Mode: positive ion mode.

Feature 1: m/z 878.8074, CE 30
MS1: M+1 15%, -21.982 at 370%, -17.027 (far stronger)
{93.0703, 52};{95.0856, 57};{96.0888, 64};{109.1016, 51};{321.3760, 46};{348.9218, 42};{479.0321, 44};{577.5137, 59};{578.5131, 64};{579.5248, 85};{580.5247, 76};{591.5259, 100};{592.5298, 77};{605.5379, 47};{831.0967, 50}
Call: Ion formula probably C55H106NO6+. What was isolated is the M+2 isotope of that ion. Retention time: 1259 s.

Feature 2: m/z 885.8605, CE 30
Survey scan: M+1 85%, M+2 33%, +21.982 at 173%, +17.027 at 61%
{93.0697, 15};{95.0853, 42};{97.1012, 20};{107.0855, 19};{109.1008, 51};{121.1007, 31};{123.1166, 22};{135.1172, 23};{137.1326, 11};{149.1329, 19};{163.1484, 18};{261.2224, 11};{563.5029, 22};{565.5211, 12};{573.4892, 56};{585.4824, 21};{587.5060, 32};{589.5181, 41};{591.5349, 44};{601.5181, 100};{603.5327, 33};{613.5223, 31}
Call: Low-mass fragments fit 137.1326 C10H17+, 123.1166 C9H15+, 121.1007 C9H13+, 109.1008 C8H13+, 107.0855 C8H11+, 97.1012 C7H13+, 95.0853 C7H11+, 93.0697 C7H9+. No formula scored well. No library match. Retention time: 1259 s.

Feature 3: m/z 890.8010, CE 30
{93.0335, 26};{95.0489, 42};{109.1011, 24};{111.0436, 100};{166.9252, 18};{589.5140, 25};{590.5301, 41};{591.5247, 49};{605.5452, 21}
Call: Low-mass fragments fit 111.0436 C6H7O2+, 109.1011 C8H13+, 95.0489 C6H7O+, 93.0335 C6H5O+. No formula scored well. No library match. Retention time: 1259 s.

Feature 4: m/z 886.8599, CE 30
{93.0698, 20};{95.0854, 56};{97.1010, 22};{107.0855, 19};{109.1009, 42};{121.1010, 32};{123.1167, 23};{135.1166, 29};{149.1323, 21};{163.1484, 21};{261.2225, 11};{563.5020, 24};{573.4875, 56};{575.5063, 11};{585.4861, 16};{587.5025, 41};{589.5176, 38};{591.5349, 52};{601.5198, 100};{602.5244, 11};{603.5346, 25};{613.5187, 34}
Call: Low-mass fragments fit 149.1323 C11H17+, 135.1166 C10H15+, 123.1167 C9H15+, 121.1010 C9H13+, 109.1009 C8H13+, 107.0855 C8H11+, 97.1010 C7H13+, 95.0854 C7H11+, 93.0698 C7H9+. No formula scored well. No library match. The spectrum may be mixed. Retention time: 1259 s.

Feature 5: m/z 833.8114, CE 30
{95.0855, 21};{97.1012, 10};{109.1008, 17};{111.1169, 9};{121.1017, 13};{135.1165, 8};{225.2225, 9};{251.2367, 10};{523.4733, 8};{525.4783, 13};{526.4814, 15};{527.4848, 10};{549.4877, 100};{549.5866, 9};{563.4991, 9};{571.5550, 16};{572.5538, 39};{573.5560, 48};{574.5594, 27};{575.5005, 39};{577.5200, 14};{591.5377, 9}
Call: Low-mass fragments fit 135.1165 C10H15+, 111.1169 C8H15+, 109.1008 C8H13+, 97.1012 C7H13+, 95.0855 C7H11+. No formula scored well. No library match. Retention time: 1259 s.

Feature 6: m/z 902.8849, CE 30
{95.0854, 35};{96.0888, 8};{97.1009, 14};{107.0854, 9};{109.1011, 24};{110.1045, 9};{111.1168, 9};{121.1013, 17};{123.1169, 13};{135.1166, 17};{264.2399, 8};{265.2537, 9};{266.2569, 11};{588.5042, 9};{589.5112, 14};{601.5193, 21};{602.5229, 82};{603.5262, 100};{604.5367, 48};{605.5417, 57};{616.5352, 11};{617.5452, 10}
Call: Low-mass fragments fit 135.1166 C10H15+, 123.1169 C9H15+, 121.1013 C9H13+, 111.1168 C8H15+, 109.1011 C8H13+, 107.0854 C8H11+, 97.1009 C7H13+, 95.0854 C7H11+. No formula scored well. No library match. The spectrum may be mixed. Retention time: 1259 s.

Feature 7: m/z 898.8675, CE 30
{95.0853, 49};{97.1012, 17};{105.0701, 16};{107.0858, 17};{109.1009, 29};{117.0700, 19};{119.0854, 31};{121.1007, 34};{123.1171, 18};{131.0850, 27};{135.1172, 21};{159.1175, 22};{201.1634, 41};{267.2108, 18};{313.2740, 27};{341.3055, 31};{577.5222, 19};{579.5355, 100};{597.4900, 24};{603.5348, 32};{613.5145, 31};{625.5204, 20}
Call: Low-mass fragments fit 131.0850 C10H11+, 123.1171 C9H15+, 121.1007 C9H13+, 119.0854 C9H11+, 117.0700 C9H9+, 109.1009 C8H13+, 107.0858 C8H11+, 105.0701 C8H9+, 97.1012 C7H13+, 95.0853 C7H11+. No formula scored well. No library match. The spectrum may be mixed. Retention time: 1259 s.

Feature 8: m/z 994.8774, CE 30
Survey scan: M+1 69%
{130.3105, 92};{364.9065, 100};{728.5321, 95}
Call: Ion formula probably C64H116NO6+. This scan alone may not settle the call. Much of the strong signal is not assigned to this ion. Retention time: 1259 s.

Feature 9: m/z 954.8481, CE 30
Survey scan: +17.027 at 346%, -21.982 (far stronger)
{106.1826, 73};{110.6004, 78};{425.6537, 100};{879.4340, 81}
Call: Ion formula probably C61H112NO6+. This scan alone may not settle the call. Much of the strong signal is not assigned to this ion. Retention time: 1259 s.

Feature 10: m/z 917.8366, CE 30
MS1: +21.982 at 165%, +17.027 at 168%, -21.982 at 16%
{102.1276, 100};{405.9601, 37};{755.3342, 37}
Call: Composition C58H110NO6+; not identified further. What was isolated is the M+1 isotope of that ion. (p = 0.92). Retention time: 1260 s.

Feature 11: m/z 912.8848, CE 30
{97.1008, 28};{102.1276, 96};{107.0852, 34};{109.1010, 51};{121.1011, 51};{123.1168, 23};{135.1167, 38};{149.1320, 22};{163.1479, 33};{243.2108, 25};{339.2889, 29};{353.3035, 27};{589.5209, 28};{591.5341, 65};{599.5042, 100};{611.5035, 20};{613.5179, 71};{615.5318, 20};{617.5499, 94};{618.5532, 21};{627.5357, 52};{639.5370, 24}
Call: Low-mass fragments fit 163.1479 C12H19+, 149.1320 C11H17+, 135.1167 C10H15+, 123.1168 C9H15+, 121.1011 C9H13+, 109.1010 C8H13+, 107.0852 C8H11+, 102.1276 C6H16N+, 97.1008 C7H13+. No formula scored well. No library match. The spectrum may be mixed. Retention time: 1260 s.

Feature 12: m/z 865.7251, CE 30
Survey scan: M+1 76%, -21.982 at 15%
{95.0854, 14} <C7H11+>;{97.1011, 7} <C7H13+>;{109.1011, 9} <C8H13+>;{111.1167, 4} <C8H15+>;{121.1008, 7} <C9H13+>;{135.1167, 5} <C10H15+>;{266.2564, 4};{563.5015, 5};{564.5083, 21};{565.5104, 32};{566.5144, 17};{575.5034, 16} <C37H67O4+>;{576.4987, 6};{577.5082, 7};{578.5157, 7};{579.5185, 5};{593.5399, 5};{597.4864, 19} <C39H65O4+>;{604.5395, 10};{605.5408, 15};{606.5487, 7};{865.7244, 100} <precursor>
Call: Ion formula probably C54H98NaO6+. This scan alone may not settle the call. (p = 0.73). Retention time: 1260 s.

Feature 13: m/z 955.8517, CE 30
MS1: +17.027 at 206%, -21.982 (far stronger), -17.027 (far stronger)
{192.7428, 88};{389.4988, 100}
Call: Ion formula probably C61H112NO6+. What was isolated is the M+1 isotope of that ion. Retention time: 1260 s.

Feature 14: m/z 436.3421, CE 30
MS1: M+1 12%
{58.7989, 23};{73.5930, 22};{88.1119, 29};{101.7062, 25};{102.1267, 31};{149.0236, 100} <C8H5O3+>
Call: Composition C26H46NO4+; not identified further. Likely class: Benzene and substituted derivatives. (p = 0.96). Retention time: 1260 s.

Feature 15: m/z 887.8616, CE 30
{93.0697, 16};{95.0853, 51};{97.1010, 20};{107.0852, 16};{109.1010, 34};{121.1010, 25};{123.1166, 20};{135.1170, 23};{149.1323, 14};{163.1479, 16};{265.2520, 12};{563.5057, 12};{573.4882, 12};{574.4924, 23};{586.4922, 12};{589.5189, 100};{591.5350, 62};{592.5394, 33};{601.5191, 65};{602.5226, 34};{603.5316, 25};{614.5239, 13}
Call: Low-mass fragments fit 163.1479 C12H19+, 149.1323 C11H17+, 135.1170 C10H15+, 123.1166 C9H15+, 121.1010 C9H13+, 109.1010 C8H13+, 107.0852 C8H11+, 97.1010 C7H13+, 95.0853 C7H11+, 93.0697 C7H9+. No formula scored well. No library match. The spectrum may be mixed. Retention time: 1260 s.

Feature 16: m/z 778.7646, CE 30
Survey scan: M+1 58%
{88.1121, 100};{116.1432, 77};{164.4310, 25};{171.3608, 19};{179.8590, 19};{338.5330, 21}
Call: Ion formula probably C50H100NO4+. (p = 0.66). Retention time: 1260 s.

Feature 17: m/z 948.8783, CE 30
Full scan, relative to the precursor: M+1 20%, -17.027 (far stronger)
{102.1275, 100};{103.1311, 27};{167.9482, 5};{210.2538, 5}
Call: Ion formula probably C60H116NO6+. What was isolated is the M+2 isotope of that ion. (p = 0.59). Retention time: 1260 s.

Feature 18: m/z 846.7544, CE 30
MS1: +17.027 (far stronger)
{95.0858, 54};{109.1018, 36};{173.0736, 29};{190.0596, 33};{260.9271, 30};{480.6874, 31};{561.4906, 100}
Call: Ion formula probably C53H100NO6+. Retention time: 1260 s.

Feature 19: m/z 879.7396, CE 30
{95.0855, 4} <C7H11+>;{129.0202, 2};{442.4940, 2};{575.5017, 4};{577.5080, 2};{589.5187, 10} <C38H69O4+>;{590.5286, 2};{592.5247, 2};{593.5279, 3} <C41H69O2+>;{597.4809, 4};{611.4997, 10} <C38H68NaO4+>;{879.7402, 100} <precursor>
Call: C55H100NaO6+; most likely C55H100O6 as [M+Na]+. No structure assigned. Likely class: Glycerolipids. (p = 0.76) The spectrum may be mixed. Retention time: 1260 s.

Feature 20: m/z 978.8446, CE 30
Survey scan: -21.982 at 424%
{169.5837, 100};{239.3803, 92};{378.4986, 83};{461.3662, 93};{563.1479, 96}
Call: Ion formula probably C63H112NO6+. This scan alone may not settle the call. Much of the strong signal is not assigned to this ion. Retention time: 1261 s.

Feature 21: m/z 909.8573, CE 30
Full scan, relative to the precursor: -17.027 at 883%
{102.1277, 75} <C6H16N+>;{111.0437, 100} <C6H7O2+>;{130.9723, 53};{169.0398, 53}
Call: Ion formula probably C56H113N2O6+. Another ion of the same compound would help confirm this. (p = 0.79). Retention time: 1261 s.

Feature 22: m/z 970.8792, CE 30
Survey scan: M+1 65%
{102.1278, 100};{301.7955, 17};{640.5492, 16} <C38H74NO6+>
Call: Ion formula probably C62H116NO6+. (p = 0.85). Retention time: 1261 s.

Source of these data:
Sample origin: Caenorhabditis elegans
Instrument: Thermo Orbitrap ID-X Tribrid
Sample: genotype: osm-8(dr170) mutant; method: positive mode lipidomics, C18; time: day 1 adult; medium: NGM plates with OP50, 51 mM NaCl; material: whole worms (day 1 adults); sample source: C.Elegans tissue
Project: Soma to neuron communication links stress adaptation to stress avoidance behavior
